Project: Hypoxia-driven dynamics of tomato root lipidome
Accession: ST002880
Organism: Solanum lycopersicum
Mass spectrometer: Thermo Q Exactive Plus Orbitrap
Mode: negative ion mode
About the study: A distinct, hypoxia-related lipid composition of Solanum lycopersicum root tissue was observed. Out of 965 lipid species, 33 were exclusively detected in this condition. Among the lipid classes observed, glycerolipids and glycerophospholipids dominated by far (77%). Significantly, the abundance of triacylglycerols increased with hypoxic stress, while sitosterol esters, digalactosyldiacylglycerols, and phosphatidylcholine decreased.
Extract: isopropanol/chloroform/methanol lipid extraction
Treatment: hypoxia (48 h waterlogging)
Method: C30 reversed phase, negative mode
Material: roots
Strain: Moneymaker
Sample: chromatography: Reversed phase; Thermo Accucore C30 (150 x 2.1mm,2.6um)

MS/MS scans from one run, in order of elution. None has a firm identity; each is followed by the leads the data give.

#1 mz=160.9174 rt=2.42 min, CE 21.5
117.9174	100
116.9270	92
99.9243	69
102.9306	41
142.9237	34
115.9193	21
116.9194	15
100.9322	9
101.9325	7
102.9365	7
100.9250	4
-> Reads as inorganic or metal-containing ion. Confidence 0.80. The spectrum may be mixed.

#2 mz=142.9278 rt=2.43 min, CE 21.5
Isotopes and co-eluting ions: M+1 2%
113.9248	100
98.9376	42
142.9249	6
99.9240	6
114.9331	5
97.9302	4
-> Reads as inorganic or metal-containing ion. Confidence 0.80.

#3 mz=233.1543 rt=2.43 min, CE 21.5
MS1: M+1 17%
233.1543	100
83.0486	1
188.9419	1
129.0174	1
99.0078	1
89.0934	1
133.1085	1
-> Best ion formula, uncertain: C15H21O2-. May be an in-source fragment.

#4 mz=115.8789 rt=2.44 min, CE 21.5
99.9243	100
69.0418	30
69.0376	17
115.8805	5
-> Reads as inorganic or metal-containing ion. This scan alone may not settle the call. Confidence 0.78. The spectrum may be mixed.

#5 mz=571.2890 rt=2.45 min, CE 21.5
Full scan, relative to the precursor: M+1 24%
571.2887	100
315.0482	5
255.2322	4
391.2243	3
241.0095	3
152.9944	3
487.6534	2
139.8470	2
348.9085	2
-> Tentatively the lipid LPI 16:0 (C25H49O12P, [M-H]-). This scan alone may not settle the call. Confidence 0.55.
Peaks:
m/z 571.2887 precursor
m/z 391.2243 C19H36O6P-
m/z 315.0482 C9H16O10P-
m/z 255.2322 C16H31O2-

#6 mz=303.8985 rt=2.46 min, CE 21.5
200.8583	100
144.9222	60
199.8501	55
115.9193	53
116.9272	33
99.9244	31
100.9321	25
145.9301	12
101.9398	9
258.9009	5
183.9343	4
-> Reads as inorganic or metal-containing ion. Confidence 0.80.

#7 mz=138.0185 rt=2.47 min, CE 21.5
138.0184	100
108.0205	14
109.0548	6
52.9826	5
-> Reads as inorganic or metal-containing ion. This scan alone may not settle the call. Confidence 0.78.

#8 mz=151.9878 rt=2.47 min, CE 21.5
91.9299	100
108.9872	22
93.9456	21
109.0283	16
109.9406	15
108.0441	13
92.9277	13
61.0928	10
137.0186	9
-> Reads as inorganic or metal-containing ion. Confidence 0.80.

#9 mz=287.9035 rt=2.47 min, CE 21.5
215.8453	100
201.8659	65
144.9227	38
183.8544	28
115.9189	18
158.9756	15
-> Reads as inorganic or metal-containing ion. Confidence 0.80.

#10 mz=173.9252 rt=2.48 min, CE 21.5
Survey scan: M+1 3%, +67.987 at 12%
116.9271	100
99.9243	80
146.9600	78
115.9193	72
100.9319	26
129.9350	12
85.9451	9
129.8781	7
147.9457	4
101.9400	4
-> Reads as inorganic or metal-containing ion. Confidence 0.80.

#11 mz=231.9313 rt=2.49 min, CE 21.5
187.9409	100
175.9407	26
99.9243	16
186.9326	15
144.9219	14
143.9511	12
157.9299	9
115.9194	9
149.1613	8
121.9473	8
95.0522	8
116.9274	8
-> Reads as inorganic or metal-containing ion. Confidence 0.80.

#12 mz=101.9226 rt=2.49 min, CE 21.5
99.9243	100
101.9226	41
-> Reads as inorganic or metal-containing ion. This scan alone may not settle the call. Confidence 0.78. The spectrum may be mixed.

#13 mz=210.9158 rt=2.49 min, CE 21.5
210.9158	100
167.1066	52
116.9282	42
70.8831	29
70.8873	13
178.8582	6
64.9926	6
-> Reads as inorganic or metal-containing ion. Confidence 0.80.

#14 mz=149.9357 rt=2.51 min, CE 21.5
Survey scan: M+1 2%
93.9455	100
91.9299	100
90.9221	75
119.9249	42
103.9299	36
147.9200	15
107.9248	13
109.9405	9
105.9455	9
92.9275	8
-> Reads as inorganic or metal-containing ion. Confidence 0.80.

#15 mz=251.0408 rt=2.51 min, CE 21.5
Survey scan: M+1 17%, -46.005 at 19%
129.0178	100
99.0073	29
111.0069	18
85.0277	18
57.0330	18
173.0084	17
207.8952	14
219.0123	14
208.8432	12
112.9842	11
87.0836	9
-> The ion is C8H11O9-. Some main peaks are unassigned, so the spectrum may be mixed.
